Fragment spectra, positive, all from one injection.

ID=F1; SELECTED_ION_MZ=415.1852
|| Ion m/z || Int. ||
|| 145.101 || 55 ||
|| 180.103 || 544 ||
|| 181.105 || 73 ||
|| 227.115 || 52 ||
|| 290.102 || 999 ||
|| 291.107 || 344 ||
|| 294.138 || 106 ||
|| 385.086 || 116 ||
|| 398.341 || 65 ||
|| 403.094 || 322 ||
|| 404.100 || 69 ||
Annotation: Best ion formula, uncertain: C22H27N2O6+. A better scan would help confirm this. Elutes at 4.1 min.

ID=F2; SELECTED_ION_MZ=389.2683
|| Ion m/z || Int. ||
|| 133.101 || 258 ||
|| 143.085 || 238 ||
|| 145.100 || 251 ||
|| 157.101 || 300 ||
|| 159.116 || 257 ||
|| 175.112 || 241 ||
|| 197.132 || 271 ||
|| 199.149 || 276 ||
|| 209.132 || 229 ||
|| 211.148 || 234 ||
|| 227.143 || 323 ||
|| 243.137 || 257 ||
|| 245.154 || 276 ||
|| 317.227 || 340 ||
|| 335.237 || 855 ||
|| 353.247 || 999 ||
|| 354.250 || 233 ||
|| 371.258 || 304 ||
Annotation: [M+H-H2O]+ of C24H38O5, probably 7-Ketodeoxycholic acid, CC(CCC(=O)O)C1CCC2C3C(=O)CC4CC(O)CCC4(C)C3CC(O)C12C. Confidence 0.74. Elutes at 4.8 min.
Ranked candidates: 7-Ketodeoxycholic acid, CC(CCC(=O)O)C1CCC2C3C(=O)CC4CC(O)CCC4(C)C3CC(O)C12C as [M+H-H2O]+: 74%; 9(11),(5beta)-Cholenic acid-3alpha-ol-12-one, CC(CCC(=O)O)C1CCC2C3CCC4CC(O)CCC4(C)C3=CC(=O)C12C as [M+H]+: 4%; none of these: 22%
Peak assignments: 133.101 C10H13+; 143.085 C11H11+; 145.100 C11H13+; 157.101 C12H13+; 159.116 C12H15+; 175.112 C12H15O+; 197.132 C15H17+; 199.149 C15H19+; 209.132 C16H17+; 211.148 C16H19+; 227.143 C16H19O+; 243.137 C16H19O2+; 245.154 C16H21O2+; 317.227 C24H29+; 335.237 C24H31O+; 353.247 C24H33O2+; 371.258 C24H35O3+

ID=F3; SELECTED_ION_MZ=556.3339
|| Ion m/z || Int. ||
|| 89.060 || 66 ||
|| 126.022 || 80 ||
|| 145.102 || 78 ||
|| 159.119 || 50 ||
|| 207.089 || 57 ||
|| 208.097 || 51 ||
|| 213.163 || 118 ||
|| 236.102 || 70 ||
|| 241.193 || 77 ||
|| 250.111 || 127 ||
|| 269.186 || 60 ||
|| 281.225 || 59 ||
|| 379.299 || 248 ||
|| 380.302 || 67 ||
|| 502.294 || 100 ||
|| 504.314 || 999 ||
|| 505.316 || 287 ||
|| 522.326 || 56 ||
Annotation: Ion formula C29H50NO7S+; adduct and structure open. Elutes at 5.0 min.

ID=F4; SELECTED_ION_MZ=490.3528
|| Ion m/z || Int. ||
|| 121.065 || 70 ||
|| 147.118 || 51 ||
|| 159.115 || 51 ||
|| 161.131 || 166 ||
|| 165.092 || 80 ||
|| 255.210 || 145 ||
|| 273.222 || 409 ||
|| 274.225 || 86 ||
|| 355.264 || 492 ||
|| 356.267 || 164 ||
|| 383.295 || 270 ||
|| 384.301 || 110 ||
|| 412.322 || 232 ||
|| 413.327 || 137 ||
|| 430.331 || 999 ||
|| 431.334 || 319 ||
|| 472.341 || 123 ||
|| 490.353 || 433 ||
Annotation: C29H48NO5+; most likely C29H47NO5 as [M+H]+. No structure assigned. Confidence 0.76. Elutes at 4.6 min.
Peak assignments: 121.065 C8H9O+; 161.131 C12H17+; 255.210 C19H27+; 273.222 C19H29O+; 355.264 C24H35O2+; 383.295 C26H39O2+; 412.322 C27H42NO2+; 413.327 C24H45O5+; 430.331 C27H44NO3+; 472.341 C29H46NO4+; 490.353 C29H48NO5+ (precursor)

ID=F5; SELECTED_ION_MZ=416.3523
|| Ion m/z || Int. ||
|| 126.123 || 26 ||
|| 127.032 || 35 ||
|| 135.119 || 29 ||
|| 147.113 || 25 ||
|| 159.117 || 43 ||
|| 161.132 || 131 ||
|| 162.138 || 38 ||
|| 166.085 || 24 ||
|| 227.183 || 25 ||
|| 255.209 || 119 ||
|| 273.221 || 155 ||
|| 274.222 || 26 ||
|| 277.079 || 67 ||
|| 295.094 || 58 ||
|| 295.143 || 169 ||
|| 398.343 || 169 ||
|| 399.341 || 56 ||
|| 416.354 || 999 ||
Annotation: Ion formula C27H46NO2+; adduct and structure open. A better scan would help confirm this. Elutes at 5.0 min.

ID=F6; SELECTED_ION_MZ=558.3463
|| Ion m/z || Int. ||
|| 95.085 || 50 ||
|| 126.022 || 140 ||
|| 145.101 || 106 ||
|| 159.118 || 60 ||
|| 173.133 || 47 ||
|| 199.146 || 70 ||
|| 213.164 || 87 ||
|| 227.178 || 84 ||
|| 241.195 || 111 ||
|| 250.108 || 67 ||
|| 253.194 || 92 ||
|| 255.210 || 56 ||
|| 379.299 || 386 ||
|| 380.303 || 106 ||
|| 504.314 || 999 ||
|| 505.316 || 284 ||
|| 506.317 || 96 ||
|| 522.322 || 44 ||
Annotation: [M+H]+ of C29H51NO7S; a weak lead is CC(CCCC(C)C1CCC2C3C(O)CC4CC(O)CCC4(C)C3CC(O)C12C)C(=O)NCCS(=O)(=O)O or something close to it. Confidence 0.51. Elutes at 5.0 min.
Ranked candidates for C29H51NO7S [M+H]+: CC(CCCC(C)C1CCC2C3C(O)CC4CC(O)CCC4(C)C3CC(O)C12C)C(=O)NCCS(=O)(=O)O: 27%; CC(CCCC(C)C1C(O)CC2C3C(O)CC4CC(O)CCC4(C)C3CCC21C)C(=O)NCCS(=O)(=O)O (in silico): 6%; CC(CCCC(C)C1CCC2C3C(O)CC4CC(O)CC(O)C4(C)C3CCC12C)C(=O)NCCS(=O)(=O)O: 5%; none of these: 62%
Peak assignments: 95.085 C7H11+; 126.022 C2H8NO3S+; 145.101 C11H13+; 159.118 C12H15+; 213.164 C16H21+; 227.178 C17H23+; 241.195 C18H25+; 250.108 C13H16NO4+; 253.194 C19H25+; 255.210 C19H27+; 379.299 C27H39O+; 504.314 C29H46NO4S+; 522.322 C29H48NO5S+

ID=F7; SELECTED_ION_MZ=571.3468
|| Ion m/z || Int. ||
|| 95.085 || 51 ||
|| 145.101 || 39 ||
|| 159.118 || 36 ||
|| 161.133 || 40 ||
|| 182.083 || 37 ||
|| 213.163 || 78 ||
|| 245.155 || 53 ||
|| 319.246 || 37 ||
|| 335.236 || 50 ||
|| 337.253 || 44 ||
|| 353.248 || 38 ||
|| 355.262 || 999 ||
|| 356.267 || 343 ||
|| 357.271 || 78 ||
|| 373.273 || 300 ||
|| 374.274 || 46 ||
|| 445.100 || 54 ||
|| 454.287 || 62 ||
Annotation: Ion formula C30H51O10+; adduct and structure open. Some main peaks are unassigned, so the spectrum may be mixed. Elutes at 4.7 min.

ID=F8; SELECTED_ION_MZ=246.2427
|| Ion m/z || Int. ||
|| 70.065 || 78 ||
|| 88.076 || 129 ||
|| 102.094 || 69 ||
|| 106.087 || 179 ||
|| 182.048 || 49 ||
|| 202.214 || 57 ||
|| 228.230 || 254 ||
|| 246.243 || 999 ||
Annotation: Ion formula C14H32NO2+; adduct and structure open. A better scan would help confirm this. Elutes at 4.4 min.

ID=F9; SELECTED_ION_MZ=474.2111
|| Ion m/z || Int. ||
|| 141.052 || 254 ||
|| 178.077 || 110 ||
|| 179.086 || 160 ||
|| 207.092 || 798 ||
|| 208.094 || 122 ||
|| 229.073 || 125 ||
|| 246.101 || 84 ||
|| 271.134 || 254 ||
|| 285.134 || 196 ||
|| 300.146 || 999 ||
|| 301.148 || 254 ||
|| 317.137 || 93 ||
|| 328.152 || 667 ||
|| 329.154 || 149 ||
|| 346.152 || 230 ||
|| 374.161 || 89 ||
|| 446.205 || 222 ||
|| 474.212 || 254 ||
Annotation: [M+Na]+ of C24H29N5O4, probably Valeryl-4-hydroxyvalsartan, CC(O)CCC(=O)N(Cc1ccc(-c2ccccc2-c2nn[nH]n2)cc1)C(C(=O)O)C(C)C. Confidence 0.73. Elutes at 4.4 min.
Ranked candidates for C24H29N5O4 [M+Na]+: Valeryl-4-hydroxyvalsartan, CC(O)CCC(=O)N(Cc1ccc(-c2ccccc2-c2nn[nH]n2)cc1)C(C(=O)O)C(C)C: 73%; none of these: 27%
Peak assignments: 141.052 C5H10NaO3+; 178.077 C14H10+•; 179.086 C14H11+; 207.092 C14H11N2+; 229.073 C14H10N2Na+; 271.134 C17H19O3+; 285.134 C15H17N4O2+; 317.137 C17H18N4NaO+; 346.152 C19H21N3NaO2+; 374.161 C21H20N5O2+; 474.212 C24H29N5NaO4+ (precursor)

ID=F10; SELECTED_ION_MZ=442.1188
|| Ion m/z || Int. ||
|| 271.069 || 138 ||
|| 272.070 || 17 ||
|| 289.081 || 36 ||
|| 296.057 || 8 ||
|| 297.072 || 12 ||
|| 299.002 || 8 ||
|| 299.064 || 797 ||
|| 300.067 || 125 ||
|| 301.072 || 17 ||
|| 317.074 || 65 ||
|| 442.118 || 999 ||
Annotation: [M+Na]+ of C20H19F2N3O5, probably Dolutegravir, CC1CCOC2Cn3cc(C(=O)NCc4ccc(F)cc4F)c(=O)c(O)c3C(=O)N12. Confidence 0.87. Elutes at 4.6 min.
Ranked candidates for C20H19F2N3O5 [M+Na]+: Dolutegravir, CC1CCOC2Cn3cc(C(=O)NCc4ccc(F)cc4F)c(=O)c(O)c3C(=O)N12: 87%; none of these: 13%

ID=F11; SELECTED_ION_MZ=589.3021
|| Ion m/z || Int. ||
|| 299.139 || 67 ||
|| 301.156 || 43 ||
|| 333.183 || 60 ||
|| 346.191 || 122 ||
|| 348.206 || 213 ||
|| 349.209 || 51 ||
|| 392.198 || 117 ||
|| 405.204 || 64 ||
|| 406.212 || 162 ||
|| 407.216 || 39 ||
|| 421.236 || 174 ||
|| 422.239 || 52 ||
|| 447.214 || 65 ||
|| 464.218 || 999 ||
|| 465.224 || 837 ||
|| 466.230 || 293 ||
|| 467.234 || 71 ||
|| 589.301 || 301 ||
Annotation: C33H41N4O6+; most likely C33H40N4O6 as [M+H]+. No structure assigned. Confidence 0.87. Elutes at 4.6 min.
Ranked candidates for C33H40N4O6 [M+H]+: CC=C1C(=CC2=NC(=Cc3[nH]c(CC4NC(=O)C(CC)=C4C)c(C)c3CCC(=O)O)C(CCC(=O)O)=C2C)NC(=O)C1C (in silico): 13%; none of these: 87%
Peak assignments: 299.139 C17H19N2O3+; 301.156 C17H21N2O3+; 333.183 C23H25O2+; 346.191 C22H24N3O+; 348.206 C22H26N3O+; 406.212 C24H28N3O3+; 464.218 C26H30N3O5+; 589.301 C33H41N4O6+ (precursor)

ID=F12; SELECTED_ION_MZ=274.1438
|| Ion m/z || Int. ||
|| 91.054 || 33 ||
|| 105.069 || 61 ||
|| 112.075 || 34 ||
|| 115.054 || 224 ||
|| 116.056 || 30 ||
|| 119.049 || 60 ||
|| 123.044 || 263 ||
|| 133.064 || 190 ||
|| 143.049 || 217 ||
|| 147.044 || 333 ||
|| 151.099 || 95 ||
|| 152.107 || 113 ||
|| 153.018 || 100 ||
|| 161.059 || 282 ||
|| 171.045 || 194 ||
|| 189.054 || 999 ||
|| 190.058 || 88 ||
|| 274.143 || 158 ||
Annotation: [M+H]+ of C16H19NO3; best candidate, uncertain: O=C(C=CC=Cc1ccc(O)c(O)c1)N1CCCCC1. Confidence 0.65. Elutes at 4.3 min.
Ranked candidates for C16H19NO3 [M+H]+: O=C(C=CC=Cc1ccc(O)c(O)c1)N1CCCCC1: 65%; O=C(C=CC=Cc1cccc(O)c1O)N1CCCCC1 (in silico): 3%; none of these: 32%
Peak assignments: 105.069 C8H9+; 115.054 C9H7+; 119.049 C8H7O+; 123.044 C7H7O2+; 133.064 C9H9O+; 143.049 C10H7O+; 147.044 C9H7O2+; 152.107 C9H14NO+; 161.059 C10H9O2+; 189.054 C11H9O3+; 274.143 C16H20NO3+ (precursor)

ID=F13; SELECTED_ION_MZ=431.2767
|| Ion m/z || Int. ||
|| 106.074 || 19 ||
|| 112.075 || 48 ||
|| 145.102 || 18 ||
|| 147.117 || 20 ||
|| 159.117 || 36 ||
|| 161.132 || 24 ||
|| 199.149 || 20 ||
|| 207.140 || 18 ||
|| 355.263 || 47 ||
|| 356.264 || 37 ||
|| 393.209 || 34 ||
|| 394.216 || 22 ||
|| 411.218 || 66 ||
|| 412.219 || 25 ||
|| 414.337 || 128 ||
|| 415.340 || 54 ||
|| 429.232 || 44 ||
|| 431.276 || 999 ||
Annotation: Ion formula C24H40NaO5+; adduct and structure open. A better scan would help confirm this. Elutes at 4.5 min.

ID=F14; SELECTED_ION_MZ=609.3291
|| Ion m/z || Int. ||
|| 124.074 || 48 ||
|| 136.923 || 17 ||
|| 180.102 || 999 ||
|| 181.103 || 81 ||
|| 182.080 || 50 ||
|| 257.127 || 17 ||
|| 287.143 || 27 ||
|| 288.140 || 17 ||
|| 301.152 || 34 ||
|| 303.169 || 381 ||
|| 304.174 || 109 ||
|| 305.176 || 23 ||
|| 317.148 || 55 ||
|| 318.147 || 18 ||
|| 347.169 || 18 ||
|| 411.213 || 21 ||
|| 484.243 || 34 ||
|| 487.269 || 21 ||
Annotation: C33H45N4O7+; most likely C33H44N4O7 as [M+H]+. No structure assigned. Confidence 0.87. Elutes at 4.4 min.
Ranked candidates for C33H44N4O7 [M+H]+: CCC1=C(C)C(Cc2[nH]c(Cc3[nH]c(CC4NC(=O)C(C)=C4CCO)c(C)c3CCC(=O)O)c(CCC(=O)O)c2C)NC1=O: 30%; CC=C1C(=O)NC(Cc2[nH]c(Cc3[nH]c(=CC4NC(=O)C(C)C4CC)c(=CO)c3CCC(=O)O)c(CCC(=O)O)c2C)C1C: 4%; CCC1C(=O)NC(Cc2[nH]c(Cc3[nH]c(C=C4NC(=O)C(C)C4CC)c(C)c3CCC(=O)O)c(CCC(=O)O)c2C)C1=CO: 4%; none of these: 62%
Peak assignments: 180.102 C10H14NO2+; 182.080 C9H12NO3+; 303.169 C17H23N2O3+; 317.148 C17H21N2O4+

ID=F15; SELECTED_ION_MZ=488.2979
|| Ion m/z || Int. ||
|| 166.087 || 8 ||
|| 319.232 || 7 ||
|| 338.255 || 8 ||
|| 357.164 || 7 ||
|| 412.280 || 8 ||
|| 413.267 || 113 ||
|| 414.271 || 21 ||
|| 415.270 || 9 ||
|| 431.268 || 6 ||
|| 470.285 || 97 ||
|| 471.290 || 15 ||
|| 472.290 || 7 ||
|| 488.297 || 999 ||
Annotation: [M+Na]+ of C26H43NO6; best candidate, uncertain: glycocholic acid, CC(CCC(=O)NCC(=O)O)C1CCC2C3C(O)CC4CC(O)CCC4(C)C3CC(O)C12C. Confidence 0.56. Elutes at 4.7 min.
Ranked candidates for C26H43NO6 [M+Na]+: glycocholic acid, CC(CCC(=O)NCC(=O)O)C1CCC2C3C(O)CC4CC(O)CCC4(C)C3CC(O)C12C: 56%; CC(CCC(=O)NCC(=O)O)C1CCC2C3CC(O)C4CC(O)CCC4(C)C3CC(O)C12C: 4%; none of these: 40%
Peak assignments: 166.087 C9H12NO2+; 412.280 C24H39NNaO3+; 413.267 C24H38NaO4+; 470.285 C26H41NNaO5+; 488.297 C26H43NNaO6+ (precursor)

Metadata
Sample origin: Homo sapiens
Acquired on: maXis
Preparation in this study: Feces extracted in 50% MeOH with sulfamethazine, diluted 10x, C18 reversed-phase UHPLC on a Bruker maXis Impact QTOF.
Sample: material: feces; extract: 50% methanol; method: C18 RP-UHPLC, Bruker maXis Impact; clinical group: HIV infection with opioid and methamphetamine addiction
Project: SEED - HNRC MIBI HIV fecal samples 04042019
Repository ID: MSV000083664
